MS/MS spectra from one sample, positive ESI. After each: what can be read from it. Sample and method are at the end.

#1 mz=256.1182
mz 70.066 intens 45 C4H8N+ loss of C8H10O5; mz 74.061 intens 10 C3H8NO+ loss of C9H10O4; mz 82.066 intens 100 C5H8N+ loss of C7H10O5; mz 84.082 intens 9 C5H10N+ loss of C7H8O5; mz 110.097 intens 17 C7H12N+ loss of C5H6O5; mz 112.076 intens 8 C6H10NO+ loss of C6H8O4; mz 112.087 intens 17; mz 137.108 intens 11; mz 154.087 intens 10 C8H12NO2+ loss of C4H6O3; mz 180.066 intens 9 C9H10NO3+ loss of C3H8O2; mz 196.096 intens 16; mz 210.112 intens 12; mz 238.121 intens 65; mz 239.141 intens 10
ID: Ion formula probably C12H18NO5+. Confidence 0.77. Observed at 1.1 min.

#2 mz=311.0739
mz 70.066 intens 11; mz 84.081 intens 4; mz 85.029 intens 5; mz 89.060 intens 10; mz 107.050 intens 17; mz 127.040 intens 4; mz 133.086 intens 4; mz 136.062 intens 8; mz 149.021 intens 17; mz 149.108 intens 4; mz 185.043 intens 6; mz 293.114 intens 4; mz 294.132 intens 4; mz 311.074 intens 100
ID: Precursor loses C6H10O5 to 149.021. Fragments with one fitting formula: 136.062 C5H6N5+, 133.086 C6H13O3+, 127.040 C6H7O3+, 107.050 C7H7O+, 89.060 C4H9O2+, 85.029 C4H5O2+, 84.081 C5H10N+. No confident formula. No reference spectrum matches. Observed at 1.2 min.

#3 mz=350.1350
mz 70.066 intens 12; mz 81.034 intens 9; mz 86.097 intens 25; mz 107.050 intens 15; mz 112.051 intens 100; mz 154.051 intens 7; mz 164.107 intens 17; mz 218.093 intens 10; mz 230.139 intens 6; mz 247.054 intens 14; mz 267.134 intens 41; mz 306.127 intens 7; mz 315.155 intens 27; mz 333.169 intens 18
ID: Precursor loses C5H8O4 to 218.093. Tentative formulas, best first: C16H20N3O6+, score 0.56. Top candidate: [M+H]+ of C16H19N3O6. If C16H20N3O6+: fragments: 267.134 C13H19N2O4+, 218.093 C11H12N3O2+, 164.107 C10H14NO+, 154.051 C7H8NO3+, 112.051 C4H6N3O+, 107.050 C7H7O+, 86.097 C5H12N+, 81.034 C5H5O+, 70.066 C4H8N+. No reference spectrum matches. Observed at 1.2 min.

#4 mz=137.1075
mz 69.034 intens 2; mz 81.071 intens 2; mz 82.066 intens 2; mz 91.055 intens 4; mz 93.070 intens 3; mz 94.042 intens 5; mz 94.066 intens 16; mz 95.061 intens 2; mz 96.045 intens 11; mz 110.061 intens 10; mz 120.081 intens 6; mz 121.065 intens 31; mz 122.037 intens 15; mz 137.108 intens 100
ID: Ion formula C8H13N2+; adduct and structure open. Observed at 1.2 min.

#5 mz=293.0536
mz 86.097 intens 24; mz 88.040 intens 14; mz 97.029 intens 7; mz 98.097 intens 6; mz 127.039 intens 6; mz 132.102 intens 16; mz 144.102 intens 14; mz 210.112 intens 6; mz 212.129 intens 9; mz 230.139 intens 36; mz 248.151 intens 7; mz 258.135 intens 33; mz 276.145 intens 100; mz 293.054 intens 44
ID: Fragments with one fitting formula: 144.102 C7H14NO2+, 127.039 C6H7O3+, 98.097 C6H12N+, 97.029 C5H5O2+, 88.040 C3H6NO2+, 86.097 C5H12N+. No confident formula. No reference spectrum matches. Observed at 1.2 min.

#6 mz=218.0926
mz 80.050 intens 11 C5H6N+ loss of C6H6N2O2; mz 81.045 intens 6 C4H5N2+ loss of C7H7NO2; mz 95.061 intens 37 C5H7N2+ loss of C6H5NO2; mz 107.050 intens 78 C7H7O+ loss of C4H5N3O; mz 113.035 intens 3; mz 113.071 intens 100 C5H9N2O+ loss of C6H3NO; mz 130.065 intens 3; mz 147.092 intens 3; mz 158.060 intens 3; mz 174.103 intens 46 C10H12N3+ loss of CO2; mz 175.107 intens 6; mz 190.098 intens 2; mz 200.128 intens 5; mz 218.094 intens 21 precursor
ID: Ion C11H12N3O2+, likely [M+H]+ of C11H11N3O2; structure open. Confidence 0.84. Observed at 1.2 min.

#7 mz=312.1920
mz 70.066 intens 7 C4H8N+; mz 71.050 intens 11 C4H7O+; mz 72.082 intens 47 C4H10N+; mz 89.060 intens 100; mz 107.050 intens 21 C7H7O+; mz 133.086 intens 35; mz 151.123 intens 14 C9H15N2+ loss of C6H11NO4; mz 167.070 intens 11 C9H11O3+ loss of C6H15N3O; mz 196.061 intens 7 C9H10NO4+ loss of C6H16N2; mz 207.098 intens 10; mz 223.145 intens 9 C12H19N2O2+ loss of C3H7NO2; mz 224.092 intens 10 C11H14NO4+ loss of C4H12N2; mz 295.166 intens 16 C15H23N2O4+ loss of NH3; mz 312.193 intens 25 precursor
ID: Ion formula probably C15H26N3O4+. Confidence 0.84. Observed at 1.1 min.

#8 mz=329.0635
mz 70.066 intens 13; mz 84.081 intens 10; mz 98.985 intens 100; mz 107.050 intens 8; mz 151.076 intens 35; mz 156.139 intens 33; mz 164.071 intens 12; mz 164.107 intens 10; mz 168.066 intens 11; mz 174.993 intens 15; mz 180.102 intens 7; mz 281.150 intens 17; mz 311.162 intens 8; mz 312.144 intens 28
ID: Fragments with one fitting formula: 107.050 C7H7O+, 84.081 C5H10N+, 70.066 C4H8N+. No confident formula. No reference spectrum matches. Observed at 1.1 min.

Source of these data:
Organism: Cyrtopodium glutiniferum
Acquired on: Q Exactive Plus
Preparation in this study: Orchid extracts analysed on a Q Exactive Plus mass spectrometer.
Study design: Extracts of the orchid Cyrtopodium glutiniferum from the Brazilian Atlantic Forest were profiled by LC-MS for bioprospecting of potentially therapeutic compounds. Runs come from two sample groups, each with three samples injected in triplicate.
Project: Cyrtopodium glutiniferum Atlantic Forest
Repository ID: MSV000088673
